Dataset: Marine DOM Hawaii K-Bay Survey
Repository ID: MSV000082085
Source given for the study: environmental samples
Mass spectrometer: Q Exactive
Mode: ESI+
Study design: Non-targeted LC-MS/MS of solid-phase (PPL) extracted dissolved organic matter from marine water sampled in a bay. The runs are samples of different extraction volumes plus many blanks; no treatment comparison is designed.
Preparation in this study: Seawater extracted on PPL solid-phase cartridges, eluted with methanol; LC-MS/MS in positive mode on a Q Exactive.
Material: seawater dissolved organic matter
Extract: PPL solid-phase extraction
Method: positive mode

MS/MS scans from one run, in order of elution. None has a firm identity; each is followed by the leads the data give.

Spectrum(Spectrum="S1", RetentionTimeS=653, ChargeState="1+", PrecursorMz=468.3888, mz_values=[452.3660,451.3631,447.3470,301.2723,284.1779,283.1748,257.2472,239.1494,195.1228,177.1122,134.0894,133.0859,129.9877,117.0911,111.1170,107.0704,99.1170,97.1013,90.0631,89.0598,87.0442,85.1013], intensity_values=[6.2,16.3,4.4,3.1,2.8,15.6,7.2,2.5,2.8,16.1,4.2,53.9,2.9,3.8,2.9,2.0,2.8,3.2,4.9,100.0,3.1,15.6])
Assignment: Ion C24H54NO7+, likely [M+NH4]+ of C24H50O7; structure open. Likely class: Organooxygen compounds.
Candidates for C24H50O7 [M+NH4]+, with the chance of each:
Hexaethylene glycol monododecyl ether, CCCCCCCCCCCCOCCOCCOCCOCCOCCOCCO: 38%
CCCCCCCCCCC(C)OCCOCCOCCOCCOCCOCCO (in silico): 5%
none of these: 57%
Peaks:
451.3631 C24H51O7+
283.1748 C12H27O7+
257.2472 C16H33O2+
85.1013 C6H13+

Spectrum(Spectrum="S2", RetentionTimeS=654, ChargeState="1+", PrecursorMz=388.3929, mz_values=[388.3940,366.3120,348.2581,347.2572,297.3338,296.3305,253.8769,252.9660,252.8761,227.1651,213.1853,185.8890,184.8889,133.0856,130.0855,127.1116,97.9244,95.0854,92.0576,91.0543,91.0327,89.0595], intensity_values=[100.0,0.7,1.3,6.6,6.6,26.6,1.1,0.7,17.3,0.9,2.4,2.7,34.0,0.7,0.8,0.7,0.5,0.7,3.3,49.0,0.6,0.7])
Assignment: [M]+ of C27H50N; probably N-Benzyldimethylstearyl ammonium, CCCCCCCCCCCCCCCCCC[N+](C)(C)Cc1ccccc1 or a near isomer. Likely class: Benzene and substituted derivatives. This scan alone may not settle the call.
Candidates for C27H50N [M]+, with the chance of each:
N-Benzyldimethylstearyl ammonium, CCCCCCCCCCCCCCCCCC[N+](C)(C)Cc1ccccc1: 78%
none of these: 22%
Peaks:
388.3940 precursor
296.3305 C20H42N+
91.0543 C7H7+

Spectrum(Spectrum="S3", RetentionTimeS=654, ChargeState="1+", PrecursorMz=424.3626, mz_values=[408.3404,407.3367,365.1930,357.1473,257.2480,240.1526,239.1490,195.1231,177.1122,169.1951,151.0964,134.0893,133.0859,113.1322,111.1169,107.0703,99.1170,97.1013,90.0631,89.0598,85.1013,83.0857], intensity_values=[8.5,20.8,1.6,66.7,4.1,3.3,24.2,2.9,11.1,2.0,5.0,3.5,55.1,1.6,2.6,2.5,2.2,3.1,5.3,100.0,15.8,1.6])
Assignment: Tentatively Laureth-5, CCCCCCCCCCCCOCCOCCOCCOCCOCCO or a related isomer (C22H46O6, [M+NH4]+). Likely class: Organooxygen compounds.
Candidates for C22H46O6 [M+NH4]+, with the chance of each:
Laureth-5, CCCCCCCCCCCCOCCOCCOCCOCCOCCO: 57%
CCCCCCCCC(C)CCOCCOCCOCCOCCOCCO: 3%
none of these: 40%
Peaks:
407.3367 C22H47O6+
239.1490 C10H23O6+
151.0964 C6H15O4+
85.1013 C6H13+

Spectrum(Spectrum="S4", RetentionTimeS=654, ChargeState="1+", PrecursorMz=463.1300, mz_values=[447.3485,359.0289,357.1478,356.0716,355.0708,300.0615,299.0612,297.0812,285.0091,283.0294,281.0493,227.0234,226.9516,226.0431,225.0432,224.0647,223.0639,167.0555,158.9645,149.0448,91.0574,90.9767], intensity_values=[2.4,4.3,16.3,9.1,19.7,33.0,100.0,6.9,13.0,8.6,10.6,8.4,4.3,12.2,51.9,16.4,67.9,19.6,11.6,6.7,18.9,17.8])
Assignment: No confident formula. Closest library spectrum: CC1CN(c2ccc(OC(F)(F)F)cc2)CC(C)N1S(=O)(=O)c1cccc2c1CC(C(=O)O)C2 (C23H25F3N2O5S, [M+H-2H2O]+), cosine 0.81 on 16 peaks; too weak to name it.

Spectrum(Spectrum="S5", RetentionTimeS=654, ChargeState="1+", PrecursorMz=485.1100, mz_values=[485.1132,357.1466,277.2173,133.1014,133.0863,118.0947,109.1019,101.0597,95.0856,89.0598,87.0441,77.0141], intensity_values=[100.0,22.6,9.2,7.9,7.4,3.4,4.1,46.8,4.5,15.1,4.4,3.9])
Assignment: Tentative composition C23H21F3N2NaO3S+. This ion alone may not settle the call.
Peaks:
485.1132 precursor
357.1466 C22H20F3O+
109.1019 C8H13+
101.0597 C5H9O2+
95.0856 C7H11+
87.0441 C4H7O2+

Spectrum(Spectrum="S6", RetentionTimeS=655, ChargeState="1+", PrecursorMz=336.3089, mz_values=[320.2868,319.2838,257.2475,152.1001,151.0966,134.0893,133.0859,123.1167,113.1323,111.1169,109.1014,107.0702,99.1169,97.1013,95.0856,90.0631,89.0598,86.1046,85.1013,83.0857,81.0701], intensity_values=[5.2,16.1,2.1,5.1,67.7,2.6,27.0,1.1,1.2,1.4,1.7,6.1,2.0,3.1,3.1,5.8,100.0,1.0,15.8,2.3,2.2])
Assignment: [M+NH4]+ of C18H38O4; probably Triethylene Glycol Monododecyl Ether, CCCCCCCCCCCCOCCOCCOCCO or a near isomer. Likely class: Organooxygen compounds.
Candidates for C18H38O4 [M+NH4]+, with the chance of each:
Triethylene Glycol Monododecyl Ether, CCCCCCCCCCCCOCCOCCOCCO: 72%
2-[2-[2-(10-methylundecoxy)ethoxy]ethoxy]ethanol, CC(C)CCCCCCCCCOCCOCCOCCO: 6%
2-[2-[2-(3-methylundecoxy)ethoxy]ethoxy]ethanol, CCCCCCCCC(C)CCOCCOCCOCCO: 5%
2-[2-[2-(9-methylundecoxy)ethoxy]ethoxy]ethanol, CCC(C)CCCCCCCCOCCOCCOCCO: 4%
2-[2-[2-(5-methylundecoxy)ethoxy]ethoxy]ethanol, CCCCCCC(C)CCCCOCCOCCOCCO: 3%
none of these: 10%
Peaks:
319.2838 C18H39O4+
151.0966 C6H15O4+
107.0702 C4H11O3+
85.1013 C6H13+

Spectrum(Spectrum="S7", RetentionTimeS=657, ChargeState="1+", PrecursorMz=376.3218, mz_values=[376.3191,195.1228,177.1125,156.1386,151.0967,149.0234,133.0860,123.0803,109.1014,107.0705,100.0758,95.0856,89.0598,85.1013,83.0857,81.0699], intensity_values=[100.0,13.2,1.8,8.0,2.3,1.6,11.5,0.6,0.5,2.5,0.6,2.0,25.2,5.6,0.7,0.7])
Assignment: By mass alone: 107.0705 C4H11O3+, 95.0856 C7H11+, 89.0598 C4H9O2+, 85.1013 C6H13+. Commonly read as 89.0598 (polyethylene glycol unit), though other structures fit. No confident formula. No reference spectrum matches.

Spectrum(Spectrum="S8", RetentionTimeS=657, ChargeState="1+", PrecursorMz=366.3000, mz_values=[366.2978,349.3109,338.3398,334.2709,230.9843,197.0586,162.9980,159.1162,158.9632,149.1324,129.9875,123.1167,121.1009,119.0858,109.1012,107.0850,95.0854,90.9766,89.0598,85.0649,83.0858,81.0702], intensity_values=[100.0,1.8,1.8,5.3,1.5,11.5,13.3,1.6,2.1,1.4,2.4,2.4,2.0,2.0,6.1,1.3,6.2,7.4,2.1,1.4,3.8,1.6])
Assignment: Tentative composition C22H40NO3+.

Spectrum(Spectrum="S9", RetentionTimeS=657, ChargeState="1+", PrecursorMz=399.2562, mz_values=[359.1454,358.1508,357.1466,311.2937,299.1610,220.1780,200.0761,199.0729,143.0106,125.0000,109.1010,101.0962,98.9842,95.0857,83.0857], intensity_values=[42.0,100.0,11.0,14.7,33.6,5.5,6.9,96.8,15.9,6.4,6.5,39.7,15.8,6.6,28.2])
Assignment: By mass alone: 109.1010 C8H13+, 95.0857 C7H11+, 83.0857 C6H11+. No confident formula. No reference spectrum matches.

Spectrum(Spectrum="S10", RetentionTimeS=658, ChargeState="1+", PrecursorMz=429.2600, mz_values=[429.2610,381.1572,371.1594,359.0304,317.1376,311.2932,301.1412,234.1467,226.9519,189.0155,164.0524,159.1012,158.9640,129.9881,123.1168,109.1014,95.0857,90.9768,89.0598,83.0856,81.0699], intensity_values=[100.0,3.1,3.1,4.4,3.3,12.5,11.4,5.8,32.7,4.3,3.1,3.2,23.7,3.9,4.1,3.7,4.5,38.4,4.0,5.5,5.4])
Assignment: Ion C24H38NaO5+, likely [M+Na]+ of C24H38O5; structure open.

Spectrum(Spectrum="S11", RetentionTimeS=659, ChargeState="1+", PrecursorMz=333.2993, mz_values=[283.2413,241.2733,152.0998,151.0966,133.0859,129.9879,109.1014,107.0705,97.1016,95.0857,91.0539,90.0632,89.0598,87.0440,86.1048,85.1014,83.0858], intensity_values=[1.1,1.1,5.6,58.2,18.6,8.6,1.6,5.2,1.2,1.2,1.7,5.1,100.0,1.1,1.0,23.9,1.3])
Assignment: Tentatively 2-[2-(2-tridecoxyethoxy)ethoxy]ethanol, CCCCCCCCCCCCCOCCOCCOCCO or a related isomer (C19H40O4, [M+H]+). Likely class: Organooxygen compounds.
Candidates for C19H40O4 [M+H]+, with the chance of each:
2-[2-(2-tridecoxyethoxy)ethoxy]ethanol, CCCCCCCCCCCCCOCCOCCOCCO: 63%
2-[2-[2-(11-methyldodecoxy)ethoxy]ethoxy]ethanol, CC(C)CCCCCCCCCCOCCOCCOCCO: 4%
none of these: 33%
Peaks:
151.0966 C6H15O4+
107.0705 C4H11O3+
85.1014 C6H13+

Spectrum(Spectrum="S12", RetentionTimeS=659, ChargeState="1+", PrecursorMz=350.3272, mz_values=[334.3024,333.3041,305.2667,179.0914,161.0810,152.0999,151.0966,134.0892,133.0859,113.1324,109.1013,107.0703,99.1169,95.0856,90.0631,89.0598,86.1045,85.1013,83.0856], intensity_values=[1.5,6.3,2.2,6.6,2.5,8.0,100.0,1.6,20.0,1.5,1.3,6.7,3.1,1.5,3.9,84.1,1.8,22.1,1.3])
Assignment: Tentatively 2-[2-(2-tridecoxyethoxy)ethoxy]ethanol, CCCCCCCCCCCCCOCCOCCOCCO or a related isomer (C19H40O4, [M+NH4]+). Likely class: Organooxygen compounds.
Candidates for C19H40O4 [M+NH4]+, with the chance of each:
2-[2-(2-tridecoxyethoxy)ethoxy]ethanol, CCCCCCCCCCCCCOCCOCCOCCO: 56%
2-[2-[2-(11-methyldodecoxy)ethoxy]ethoxy]ethanol, CC(C)CCCCCCCCCCOCCOCCOCCO: 7%
none of these: 37%
Peaks:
151.0966 C6H15O4+
107.0703 C4H11O3+
85.1013 C6H13+

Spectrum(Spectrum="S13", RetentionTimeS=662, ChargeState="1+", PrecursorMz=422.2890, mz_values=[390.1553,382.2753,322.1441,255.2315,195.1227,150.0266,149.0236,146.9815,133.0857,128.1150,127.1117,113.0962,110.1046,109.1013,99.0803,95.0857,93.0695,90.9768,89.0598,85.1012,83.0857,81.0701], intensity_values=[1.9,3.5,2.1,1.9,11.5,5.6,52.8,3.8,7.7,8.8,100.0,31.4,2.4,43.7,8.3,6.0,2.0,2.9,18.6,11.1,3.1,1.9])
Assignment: Tentative composition C24H40NO5+.
Peaks:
195.1227 C8H19O5+
149.0236 C8H5O3+
127.1117 C8H15O+
113.0962 C7H13O+
109.1013 C8H13+
99.0803 C6H11O+
95.0857 C7H11+
85.1012 C6H13+

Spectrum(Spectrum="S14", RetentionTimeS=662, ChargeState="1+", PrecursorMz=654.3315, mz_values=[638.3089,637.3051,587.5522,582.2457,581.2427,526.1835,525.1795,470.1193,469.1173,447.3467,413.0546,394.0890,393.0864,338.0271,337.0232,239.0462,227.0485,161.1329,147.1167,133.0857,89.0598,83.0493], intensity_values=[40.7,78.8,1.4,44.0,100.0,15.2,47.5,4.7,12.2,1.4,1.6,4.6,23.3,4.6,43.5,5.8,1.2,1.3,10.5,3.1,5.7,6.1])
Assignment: Tentatively CC(C)(C)c1ccc(OP2(=O)OCC3(CO2)COP(=O)(Oc2ccc(C(C)(C)C)cc2C(C)(C)C)OC3)c(C(C)(C)C)c1 (C33H50O8P2, [M+NH4]+). This scan alone may not settle the call.
Candidates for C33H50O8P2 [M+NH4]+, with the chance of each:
CC(C)(C)c1ccc(OP2(=O)OCC3(CO2)COP(=O)(Oc2ccc(C(C)(C)C)cc2C(C)(C)C)OC3)c(C(C)(C)C)c1: 60%
none of these: 40%
Peaks:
638.3089 C33H52O8P2+•
637.3051 C33H51O8P2+
581.2427 C29H43O8P2+
525.1795 C25H35O8P2+
469.1173 C21H27O8P2+
393.0864 C15H23O8P2+
337.0232 C11H15O8P2+
147.1167 C11H15+
83.0493 C5H7O+

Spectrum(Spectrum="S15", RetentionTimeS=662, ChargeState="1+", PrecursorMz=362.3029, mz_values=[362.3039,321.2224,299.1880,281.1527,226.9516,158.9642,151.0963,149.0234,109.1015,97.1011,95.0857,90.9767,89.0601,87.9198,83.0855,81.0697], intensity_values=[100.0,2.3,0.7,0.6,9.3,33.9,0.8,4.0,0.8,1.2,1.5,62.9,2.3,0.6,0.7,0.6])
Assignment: The ion is C21H41NNaO2+. This ion alone may not settle the call.

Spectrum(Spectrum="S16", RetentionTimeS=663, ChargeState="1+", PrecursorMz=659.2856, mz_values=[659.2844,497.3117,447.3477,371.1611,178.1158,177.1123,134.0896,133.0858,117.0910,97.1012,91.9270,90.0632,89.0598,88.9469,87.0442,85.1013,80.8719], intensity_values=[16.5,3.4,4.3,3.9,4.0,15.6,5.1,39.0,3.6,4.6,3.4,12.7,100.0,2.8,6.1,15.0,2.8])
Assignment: Tentatively CC(C)(C)c1ccc(OP2(=O)OCC3(CO2)COP(=O)(Oc2ccc(C(C)(C)C)cc2C(C)(C)C)OC3)c(C(C)(C)C)c1 (C33H50O8P2, [M+Na]+). This ion alone may not settle the call.
Peaks:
659.2844 precursor
97.1012 C7H13+
87.0442 C4H7O2+
85.1013 C6H13+

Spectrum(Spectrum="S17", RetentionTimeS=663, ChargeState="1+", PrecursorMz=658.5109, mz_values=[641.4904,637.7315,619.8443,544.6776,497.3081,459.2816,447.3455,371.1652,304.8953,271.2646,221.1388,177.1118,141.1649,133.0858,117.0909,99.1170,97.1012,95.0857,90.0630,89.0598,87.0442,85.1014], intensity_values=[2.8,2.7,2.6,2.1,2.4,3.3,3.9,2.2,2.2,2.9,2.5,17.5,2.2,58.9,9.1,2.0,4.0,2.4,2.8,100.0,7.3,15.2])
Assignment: Tentatively C13-Alcohol-10-ethoxylate, CCCCCCCCCCCCCOCCOCCOCCOCCOCCOCCOCCOCCOCCOCCO or a related isomer (C33H68O11, [M+NH4]+). Likely class: Organooxygen compounds.
Candidates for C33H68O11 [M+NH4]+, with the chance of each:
C13-Alcohol-10-ethoxylate, CCCCCCCCCCCCCOCCOCCOCCOCCOCCOCCOCCOCCOCCOCCO: 41%
CC(C)CCCCCCCCCCOCCOCCOCCOCCOCCOCCOCCOCCOCCOCCO: 5%
none of these: 54%
Peaks:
177.1118 C8H17O4+
133.0858 C6H13O3+
117.0909 C6H13O2+
97.1012 C7H13+
89.0598 C4H9O2+
87.0442 C4H7O2+
85.1014 C6H13+

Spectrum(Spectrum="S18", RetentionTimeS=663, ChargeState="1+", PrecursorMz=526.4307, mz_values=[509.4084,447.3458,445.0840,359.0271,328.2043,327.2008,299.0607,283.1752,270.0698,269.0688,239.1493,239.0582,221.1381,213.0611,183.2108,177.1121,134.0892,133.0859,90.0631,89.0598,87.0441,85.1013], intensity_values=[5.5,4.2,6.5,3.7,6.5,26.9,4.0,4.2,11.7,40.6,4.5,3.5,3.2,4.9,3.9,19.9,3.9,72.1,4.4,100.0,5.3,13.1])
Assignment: Ion C27H60NO8+, likely [M+NH4]+ of C27H56O8; structure open. Likely class: Organooxygen compounds.
Candidates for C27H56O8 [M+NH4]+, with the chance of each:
CCCCCCCCCCCCCOCCOCCOCCOCCOCCOCCOCCO: 18%
CCCCCCCCCCCC(C)OCCOCCOCCOCCOCCOCCOCCO (in silico): 6%
none of these: 76%
Peaks:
509.4084 C27H57O8+
327.2008 C14H31O8+
283.1752 C12H27O7+
239.1493 C10H23O6+
213.0611 C6H13O8+
87.0441 C4H7O2+
85.1013 C6H13+

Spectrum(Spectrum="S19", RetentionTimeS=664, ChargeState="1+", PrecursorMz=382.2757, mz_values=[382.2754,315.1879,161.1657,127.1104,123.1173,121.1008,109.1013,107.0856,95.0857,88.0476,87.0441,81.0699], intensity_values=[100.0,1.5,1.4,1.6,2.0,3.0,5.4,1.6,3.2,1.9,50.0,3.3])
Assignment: By mass alone: 121.1008 C9H13+, 109.1013 C8H13+, 95.0857 C7H11+, 87.0441 C4H7O2+, 81.0699 C6H9+. Candidate ion formulas, none certain: C25H36NO2+, score 0.22. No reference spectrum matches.

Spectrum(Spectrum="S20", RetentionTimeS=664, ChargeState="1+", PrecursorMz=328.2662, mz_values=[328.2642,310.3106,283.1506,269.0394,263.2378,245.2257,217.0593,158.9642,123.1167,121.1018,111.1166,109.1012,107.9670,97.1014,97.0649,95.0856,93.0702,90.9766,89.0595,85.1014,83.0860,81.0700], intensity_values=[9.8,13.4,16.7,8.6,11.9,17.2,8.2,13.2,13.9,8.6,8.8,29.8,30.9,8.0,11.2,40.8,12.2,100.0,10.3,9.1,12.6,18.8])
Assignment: By mass alone: 123.1167 C9H15+, 121.1018 C9H13+, 111.1166 C8H15+, 109.1012 C8H13+, 97.1014 C7H13+, 95.0856 C7H11+, 93.0702 C7H9+, 89.0595 C4H9O2+, 85.1014 C6H13+, 83.0860 C6H11+, 81.0700 C6H9+. No confident formula. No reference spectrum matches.

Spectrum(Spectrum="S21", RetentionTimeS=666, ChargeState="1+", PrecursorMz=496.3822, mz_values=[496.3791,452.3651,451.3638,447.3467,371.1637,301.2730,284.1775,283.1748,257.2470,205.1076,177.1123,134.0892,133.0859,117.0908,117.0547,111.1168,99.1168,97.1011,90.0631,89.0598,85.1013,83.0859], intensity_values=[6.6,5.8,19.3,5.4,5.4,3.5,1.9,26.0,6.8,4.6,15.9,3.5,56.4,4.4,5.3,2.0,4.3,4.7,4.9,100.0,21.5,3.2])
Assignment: Ion C25H54NO8+, likely [M+NH4]+ of C25H50O8; structure open. Likely class: Carboxylic acids and derivatives.
Candidates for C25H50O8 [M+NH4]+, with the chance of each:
CCCCCCCCCCCCOCCOCCOCCOCCOCCOCCOC=O (in silico): 16%
none of these: 84%
Peaks:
496.3791 precursor
451.3638 C24H51O7+
283.1748 C12H27O7+
257.2470 C16H33O2+
205.1076 C9H17O5+
177.1123 C8H17O4+
133.0859 C6H13O3+
117.0908 C6H13O2+
117.0547 C5H9O3+
99.1168 C7H15+
97.1011 C7H13+
89.0598 C4H9O2+
85.1013 C6H13+

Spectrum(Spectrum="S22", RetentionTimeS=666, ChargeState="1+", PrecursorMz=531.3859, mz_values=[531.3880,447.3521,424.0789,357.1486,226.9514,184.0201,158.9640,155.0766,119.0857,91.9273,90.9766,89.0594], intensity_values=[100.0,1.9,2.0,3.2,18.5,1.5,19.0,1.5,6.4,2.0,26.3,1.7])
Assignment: The ion is C27H56NaO8+. This ion alone may not settle the call.
